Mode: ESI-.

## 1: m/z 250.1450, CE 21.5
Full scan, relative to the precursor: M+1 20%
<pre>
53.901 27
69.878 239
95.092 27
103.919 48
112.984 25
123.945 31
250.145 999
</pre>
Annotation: Likely inorganic or metal-containing ion. This scan alone may not settle the call. Estimated probability 0.78. tR 18.4 min.

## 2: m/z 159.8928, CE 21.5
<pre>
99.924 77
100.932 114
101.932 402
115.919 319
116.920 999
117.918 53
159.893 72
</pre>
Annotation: Likely inorganic or metal-containing ion. Estimated probability 0.80. The spectrum may be mixed. tR 18.5 min.

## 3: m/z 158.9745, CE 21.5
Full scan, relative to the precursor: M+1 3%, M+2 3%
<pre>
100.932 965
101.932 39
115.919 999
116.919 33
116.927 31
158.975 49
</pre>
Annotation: Likely inorganic or metal-containing ion. Estimated probability 0.80. tR 18.5 min.

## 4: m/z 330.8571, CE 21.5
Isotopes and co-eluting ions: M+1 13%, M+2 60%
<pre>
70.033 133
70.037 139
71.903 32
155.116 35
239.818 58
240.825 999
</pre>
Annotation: Likely inorganic or metal-containing ion. Estimated probability 0.80. tR 18.5 min.

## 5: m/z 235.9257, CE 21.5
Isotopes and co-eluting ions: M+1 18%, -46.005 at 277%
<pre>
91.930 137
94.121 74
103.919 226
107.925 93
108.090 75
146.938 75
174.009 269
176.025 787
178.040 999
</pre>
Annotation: Likely inorganic or metal-containing ion. This scan alone may not settle the call. Estimated probability 0.78. tR 18.5 min.

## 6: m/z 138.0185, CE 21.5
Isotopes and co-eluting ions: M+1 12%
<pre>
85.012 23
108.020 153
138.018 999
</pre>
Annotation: Likely inorganic or metal-containing ion. This scan alone may not settle the call. Estimated probability 0.78. tR 18.5 min.

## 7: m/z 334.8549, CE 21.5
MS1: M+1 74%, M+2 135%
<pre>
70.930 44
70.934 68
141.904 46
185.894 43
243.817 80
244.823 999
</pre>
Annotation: Likely inorganic or metal-containing ion. Estimated probability 0.80. tR 18.5 min.

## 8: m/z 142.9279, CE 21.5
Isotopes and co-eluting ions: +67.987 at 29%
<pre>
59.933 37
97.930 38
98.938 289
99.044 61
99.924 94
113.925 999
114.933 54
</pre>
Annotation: Likely inorganic or metal-containing ion. Estimated probability 0.80. tR 18.5 min.

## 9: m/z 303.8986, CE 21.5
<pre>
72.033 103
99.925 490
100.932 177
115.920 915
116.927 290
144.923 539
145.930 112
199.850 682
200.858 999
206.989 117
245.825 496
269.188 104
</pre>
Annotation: Likely inorganic or metal-containing ion. Estimated probability 0.80. tR 18.5 min.

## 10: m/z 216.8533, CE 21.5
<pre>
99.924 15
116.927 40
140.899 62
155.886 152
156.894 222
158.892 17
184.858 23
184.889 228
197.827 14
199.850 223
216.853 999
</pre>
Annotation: Likely inorganic or metal-containing ion. Estimated probability 0.80. tR 18.5 min.

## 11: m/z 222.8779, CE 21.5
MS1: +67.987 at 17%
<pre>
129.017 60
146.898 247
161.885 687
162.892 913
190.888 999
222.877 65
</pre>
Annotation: Likely inorganic or metal-containing ion. Estimated probability 0.80. tR 18.5 min.

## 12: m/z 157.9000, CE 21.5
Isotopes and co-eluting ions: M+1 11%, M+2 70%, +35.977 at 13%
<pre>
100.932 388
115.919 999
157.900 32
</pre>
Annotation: Likely inorganic or metal-containing ion. Estimated probability 0.80. tR 18.5 min.

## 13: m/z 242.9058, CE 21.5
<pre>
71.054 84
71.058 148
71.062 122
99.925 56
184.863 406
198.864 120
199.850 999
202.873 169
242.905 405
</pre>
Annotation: Likely inorganic or metal-containing ion. Estimated probability 0.80. tR 18.5 min.

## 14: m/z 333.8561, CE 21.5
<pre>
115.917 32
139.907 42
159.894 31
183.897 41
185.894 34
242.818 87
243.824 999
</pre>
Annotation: Likely inorganic or metal-containing ion. This scan alone may not settle the call. Estimated probability 0.78. tR 18.5 min.

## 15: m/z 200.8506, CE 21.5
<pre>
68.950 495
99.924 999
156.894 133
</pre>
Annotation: Likely inorganic or metal-containing ion. Estimated probability 0.80. The spectrum may be mixed. tR 18.5 min.

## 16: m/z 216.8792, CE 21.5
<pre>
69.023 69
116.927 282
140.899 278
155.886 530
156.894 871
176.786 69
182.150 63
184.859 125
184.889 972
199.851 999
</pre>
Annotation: Likely inorganic or metal-containing ion. Estimated probability 0.80. The spectrum may be mixed. tR 18.5 min.

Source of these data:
Organism or sample type: Solanum lycopersicum
Instrument: Thermo Q Exactive Plus Orbitrap
Study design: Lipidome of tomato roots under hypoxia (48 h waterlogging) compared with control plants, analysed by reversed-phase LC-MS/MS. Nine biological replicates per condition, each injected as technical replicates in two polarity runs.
Material: roots
Method: C30 reversed phase, negative mode
Strain: Moneymaker
Extract: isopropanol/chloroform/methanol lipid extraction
Treatment: control (no waterlogging)
Title: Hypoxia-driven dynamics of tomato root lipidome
